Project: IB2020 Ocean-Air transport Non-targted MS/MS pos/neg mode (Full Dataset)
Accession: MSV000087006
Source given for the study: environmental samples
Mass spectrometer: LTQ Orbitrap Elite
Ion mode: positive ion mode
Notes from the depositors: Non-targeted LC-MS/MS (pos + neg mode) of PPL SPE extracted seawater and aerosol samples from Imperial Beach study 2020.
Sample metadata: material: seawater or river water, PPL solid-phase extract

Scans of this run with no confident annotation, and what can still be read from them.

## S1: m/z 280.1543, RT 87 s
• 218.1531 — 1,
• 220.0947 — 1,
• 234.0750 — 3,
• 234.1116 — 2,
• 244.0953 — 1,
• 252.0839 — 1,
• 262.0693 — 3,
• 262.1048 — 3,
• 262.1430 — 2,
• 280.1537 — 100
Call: Ion formula C15H22NO4+; adduct and structure open. This ion alone may not settle the call.

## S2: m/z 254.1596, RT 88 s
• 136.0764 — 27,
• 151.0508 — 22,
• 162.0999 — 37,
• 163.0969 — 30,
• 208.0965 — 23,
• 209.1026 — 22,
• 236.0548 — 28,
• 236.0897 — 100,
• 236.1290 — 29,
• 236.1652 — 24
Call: Ion formula C10H24NO6+; adduct and structure open. A better scan would help confirm this.

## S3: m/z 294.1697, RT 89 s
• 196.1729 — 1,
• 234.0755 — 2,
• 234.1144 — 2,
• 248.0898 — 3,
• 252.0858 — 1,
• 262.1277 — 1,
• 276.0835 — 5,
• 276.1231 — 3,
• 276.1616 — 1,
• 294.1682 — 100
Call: Likely metal adduct ion. A better scan would help confirm this. Estimated probability 0.70.

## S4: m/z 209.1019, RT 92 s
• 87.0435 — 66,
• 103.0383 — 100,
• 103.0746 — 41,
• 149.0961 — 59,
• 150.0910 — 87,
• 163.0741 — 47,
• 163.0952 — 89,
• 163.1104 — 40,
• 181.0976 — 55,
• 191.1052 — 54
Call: Losses from the precursor: CH2O2 to 163.0952. Low-mass fragments fit 163.1104 C11H15O+, 103.0746 C5H11O2+, 103.0383 C4H7O3+, 87.0435 C4H7O2+. No confident formula. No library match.

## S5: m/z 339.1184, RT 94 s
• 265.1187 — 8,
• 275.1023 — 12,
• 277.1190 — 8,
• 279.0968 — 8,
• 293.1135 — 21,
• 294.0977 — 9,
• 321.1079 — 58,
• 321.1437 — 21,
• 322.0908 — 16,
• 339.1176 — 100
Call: Ion formula C15H19N2O7+; adduct and structure open. A better scan would help confirm this.

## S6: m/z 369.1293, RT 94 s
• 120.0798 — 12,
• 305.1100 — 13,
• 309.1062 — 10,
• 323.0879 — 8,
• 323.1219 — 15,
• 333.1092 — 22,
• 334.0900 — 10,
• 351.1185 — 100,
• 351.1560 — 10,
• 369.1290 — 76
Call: Ion formula C16H21N2O8+; adduct and structure open. A better scan would help confirm this.

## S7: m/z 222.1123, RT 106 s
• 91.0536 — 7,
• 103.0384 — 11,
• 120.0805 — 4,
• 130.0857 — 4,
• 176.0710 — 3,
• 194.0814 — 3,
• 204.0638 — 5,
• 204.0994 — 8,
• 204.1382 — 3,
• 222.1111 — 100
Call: Ion formula C12H16NO3+; adduct and structure open. A better scan would help confirm this. Estimated probability 0.94.
Peak formulas, by exact mass: 222.1111 precursor; 130.0857 C6H12NO2+ (loss of C6H4O); 120.0805 C8H10N+; 103.0384 C4H7O3+; 91.0536 C7H7+

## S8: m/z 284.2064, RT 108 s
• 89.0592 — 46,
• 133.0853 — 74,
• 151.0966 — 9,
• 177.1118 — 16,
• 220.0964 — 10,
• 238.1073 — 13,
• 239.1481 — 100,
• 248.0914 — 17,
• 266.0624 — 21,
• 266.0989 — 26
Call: Likely formula C12H26O6 ([M+NH4]+, ion C12H30NO6+). Class: Organooxygen compounds. Estimated probability 0.90.
Possible structures for C12H26O6 [M+NH4]+ (probability): 3,6,9,12,15-Pentaoxaheptadecan-1-ol, CCOCCOCCOCCOCCOCCO (0.41); something else (0.59)
Peak formulas, by exact mass: 239.1481 C10H23O6+ (loss of C2H7N); 151.0966 C6H15O4+; 133.0853 C6H13O3+; 89.0592 C4H9O2+

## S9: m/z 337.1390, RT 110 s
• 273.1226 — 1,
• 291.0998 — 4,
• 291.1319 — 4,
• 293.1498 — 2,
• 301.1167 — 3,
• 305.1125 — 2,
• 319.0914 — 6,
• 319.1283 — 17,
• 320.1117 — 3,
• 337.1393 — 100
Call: Ion formula probably C16H21N2O6+.

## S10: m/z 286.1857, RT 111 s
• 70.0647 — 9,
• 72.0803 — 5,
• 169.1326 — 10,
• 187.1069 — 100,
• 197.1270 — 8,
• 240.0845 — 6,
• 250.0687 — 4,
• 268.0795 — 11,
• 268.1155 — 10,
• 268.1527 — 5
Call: Ion formula C11H28NO7+; adduct and structure open. This ion alone may not settle the call.

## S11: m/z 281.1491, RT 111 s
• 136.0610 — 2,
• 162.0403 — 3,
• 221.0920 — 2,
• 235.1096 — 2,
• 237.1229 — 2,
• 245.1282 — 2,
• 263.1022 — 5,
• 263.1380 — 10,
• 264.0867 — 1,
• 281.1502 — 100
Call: Losses from the precursor: H2O to 263.1380, 2 H2O to 245.1282. Low-mass fragments fit 136.0610 C5H6N5+. No confident formula. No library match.

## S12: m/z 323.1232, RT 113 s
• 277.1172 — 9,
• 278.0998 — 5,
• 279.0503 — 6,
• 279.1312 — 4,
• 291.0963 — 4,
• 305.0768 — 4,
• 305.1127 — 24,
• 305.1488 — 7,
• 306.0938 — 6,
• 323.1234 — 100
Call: Ion formula C15H19N2O6+; adduct and structure open.

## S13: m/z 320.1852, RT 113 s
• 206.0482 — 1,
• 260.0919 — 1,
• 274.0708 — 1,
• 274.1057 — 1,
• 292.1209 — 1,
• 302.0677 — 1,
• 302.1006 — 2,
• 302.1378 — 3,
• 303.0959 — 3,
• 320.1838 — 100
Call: Ion formula probably C18H26NO4+. This ion alone may not settle the call.

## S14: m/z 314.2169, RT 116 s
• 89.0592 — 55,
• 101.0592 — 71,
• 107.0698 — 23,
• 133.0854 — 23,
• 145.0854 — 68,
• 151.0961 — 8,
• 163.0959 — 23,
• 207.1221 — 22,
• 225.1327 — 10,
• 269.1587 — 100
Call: Likely formula C13H28O7 ([M+NH4]+, ion C13H32NO7+). Estimated probability 0.86.
Peak formulas, by exact mass: 269.1587 C11H25O7+ (loss of C2H7N); 225.1327 C9H21O6+ (loss of C4H11NO); 163.0959 C7H15O4+; 151.0961 C6H15O4+; 145.0854 C7H13O3+; 133.0854 C6H13O3+; 107.0698 C4H11O3+; 101.0592 C5H9O2+; 89.0592 C4H9O2+

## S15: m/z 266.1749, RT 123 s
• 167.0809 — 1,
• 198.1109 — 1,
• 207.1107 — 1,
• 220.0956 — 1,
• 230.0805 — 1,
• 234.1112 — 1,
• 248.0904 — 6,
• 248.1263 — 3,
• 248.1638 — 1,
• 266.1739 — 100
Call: Ion formula probably C15H24NO3+. A better scan would help confirm this.
